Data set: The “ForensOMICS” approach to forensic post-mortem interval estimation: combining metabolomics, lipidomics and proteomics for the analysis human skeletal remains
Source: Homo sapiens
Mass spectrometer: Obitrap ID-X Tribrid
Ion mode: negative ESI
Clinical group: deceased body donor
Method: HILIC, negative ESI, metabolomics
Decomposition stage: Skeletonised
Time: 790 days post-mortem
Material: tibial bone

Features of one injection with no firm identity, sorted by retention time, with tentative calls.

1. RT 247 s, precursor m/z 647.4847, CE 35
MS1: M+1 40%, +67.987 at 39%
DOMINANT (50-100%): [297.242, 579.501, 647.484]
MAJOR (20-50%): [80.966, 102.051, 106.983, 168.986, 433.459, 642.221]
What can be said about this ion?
Ion formula probably C37H68NaO7-. This ion alone may not settle the call.

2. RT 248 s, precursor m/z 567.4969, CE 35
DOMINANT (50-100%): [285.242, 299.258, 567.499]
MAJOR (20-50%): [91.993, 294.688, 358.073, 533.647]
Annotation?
Fragment formulas: 299.258 C18H35O3-, 285.242 C17H33O3-. Ion formula probably C35H67O5-.

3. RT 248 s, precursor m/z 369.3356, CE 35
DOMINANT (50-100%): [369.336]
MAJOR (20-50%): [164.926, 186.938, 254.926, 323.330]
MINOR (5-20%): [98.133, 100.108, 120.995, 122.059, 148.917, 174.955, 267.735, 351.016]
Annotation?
Losses from the precursor: CH2O2 to 323.330. Ion formula probably C23H45O3-. This scan alone may not settle the call. Much of the strong signal is not assigned to this ion. The spectrum may be mixed.

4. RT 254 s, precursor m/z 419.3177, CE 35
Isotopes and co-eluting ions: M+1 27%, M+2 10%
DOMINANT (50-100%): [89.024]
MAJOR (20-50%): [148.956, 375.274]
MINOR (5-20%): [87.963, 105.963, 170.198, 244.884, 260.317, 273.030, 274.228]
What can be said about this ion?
Formula candidates: C26H43O4- (28% of fragment height).

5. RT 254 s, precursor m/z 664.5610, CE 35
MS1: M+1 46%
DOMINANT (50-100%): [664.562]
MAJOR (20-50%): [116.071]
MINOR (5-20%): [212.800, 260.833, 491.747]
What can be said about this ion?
Reads as inorganic or metal-containing ion.

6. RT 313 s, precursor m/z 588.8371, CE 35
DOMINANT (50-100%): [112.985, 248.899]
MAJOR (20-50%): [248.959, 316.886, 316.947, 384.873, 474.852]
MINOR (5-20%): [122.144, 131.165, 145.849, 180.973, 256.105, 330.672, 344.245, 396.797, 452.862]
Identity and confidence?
Reads as inorganic or metal-containing ion. The spectrum may be mixed.

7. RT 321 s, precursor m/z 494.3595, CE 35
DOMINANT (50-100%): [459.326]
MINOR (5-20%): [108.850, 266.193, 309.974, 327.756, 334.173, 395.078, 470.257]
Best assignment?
Formula candidates: C25H53NO6P- (37% of fragment height).

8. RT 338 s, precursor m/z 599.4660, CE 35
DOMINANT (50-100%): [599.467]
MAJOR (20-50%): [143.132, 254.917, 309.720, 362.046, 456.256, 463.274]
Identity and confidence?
Composition C36H64NaO5-; not identified further. This ion alone may not settle the call. Much of the strong signal is not assigned to this ion. The spectrum may be mixed.

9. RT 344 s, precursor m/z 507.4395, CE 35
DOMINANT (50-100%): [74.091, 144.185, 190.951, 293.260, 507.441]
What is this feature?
Composition C32H59O4-; not identified further. This scan alone may not settle the call. Much of the strong signal is not assigned to this ion.

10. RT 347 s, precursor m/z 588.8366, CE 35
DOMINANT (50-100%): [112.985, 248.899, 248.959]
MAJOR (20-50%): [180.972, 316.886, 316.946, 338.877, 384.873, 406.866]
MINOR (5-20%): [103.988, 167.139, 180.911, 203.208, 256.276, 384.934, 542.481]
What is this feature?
Reads as inorganic or metal-containing ion. The spectrum may be mixed.

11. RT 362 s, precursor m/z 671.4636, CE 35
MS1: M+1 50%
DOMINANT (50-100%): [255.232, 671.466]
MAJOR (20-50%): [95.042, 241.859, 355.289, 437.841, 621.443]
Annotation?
Composition C37H68O8P-; not identified further. This scan alone may not settle the call.

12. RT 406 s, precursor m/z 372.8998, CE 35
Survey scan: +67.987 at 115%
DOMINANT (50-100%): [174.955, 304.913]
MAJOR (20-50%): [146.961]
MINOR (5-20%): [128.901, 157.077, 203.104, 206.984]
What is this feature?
Reads as inorganic or metal-containing ion.

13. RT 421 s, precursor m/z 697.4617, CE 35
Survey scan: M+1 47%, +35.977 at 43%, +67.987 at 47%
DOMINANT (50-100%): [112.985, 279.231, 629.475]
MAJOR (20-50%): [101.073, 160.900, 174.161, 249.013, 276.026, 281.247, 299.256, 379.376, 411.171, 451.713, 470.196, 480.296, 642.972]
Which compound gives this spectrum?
Not annotated.

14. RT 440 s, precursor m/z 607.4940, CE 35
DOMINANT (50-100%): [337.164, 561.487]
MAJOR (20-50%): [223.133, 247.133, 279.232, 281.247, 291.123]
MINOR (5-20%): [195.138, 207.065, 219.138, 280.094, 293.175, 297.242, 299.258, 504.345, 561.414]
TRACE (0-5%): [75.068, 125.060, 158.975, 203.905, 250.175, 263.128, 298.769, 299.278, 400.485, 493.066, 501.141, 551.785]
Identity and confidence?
Losses from the precursor: CH2O2 to 561.487. Peaks explained: 561.487 C36H65O4-, 279.232 C18H31O2-. Composition C37H67O6-; not identified further. The spectrum may be mixed.

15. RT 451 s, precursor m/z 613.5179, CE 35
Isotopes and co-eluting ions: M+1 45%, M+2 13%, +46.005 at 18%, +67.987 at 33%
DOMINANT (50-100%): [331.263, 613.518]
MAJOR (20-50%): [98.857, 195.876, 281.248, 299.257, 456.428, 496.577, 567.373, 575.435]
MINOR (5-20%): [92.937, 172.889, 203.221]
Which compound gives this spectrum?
Peaks explained: 331.263 C22H35O2-, 299.257 C18H35O3-, 281.248 C18H33O2-. Ion C40H69O4-, likely [M-H]- of C40H70O4; structure open.
Candidates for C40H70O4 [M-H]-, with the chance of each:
- CCC=CCC=CCC=CCC=CCCCCCCCCC(=O)OC(CCCCCCCCC)CCCCCCCC(=O)O: 0.14
- CCCCCC=CCC=CCC=CCC=CCCCCCC(=O)OC(CCCCCCCCCCCCCCC)CC(=O)O: 0.10
- 12-hydroxy stearic acid-C22:4, CCCCCC=CCC=CCC=CCC=CCCCCCC(=O)OC(CCCCCC)CCCCCCCCCCC(=O)O: 0.06
- CCCCCC=CCC=CCC=CCC=CCCCCCC(=O)OC(CCCCCCCCCC)CCCCCCC(=O)O: 0.06
- CCCCCC=CCC=CCC=CCC=CCCCCCC(=O)OC(CCCCC)CCCCCCCCCCCC(=O)O: 0.06
- something else: 0.58
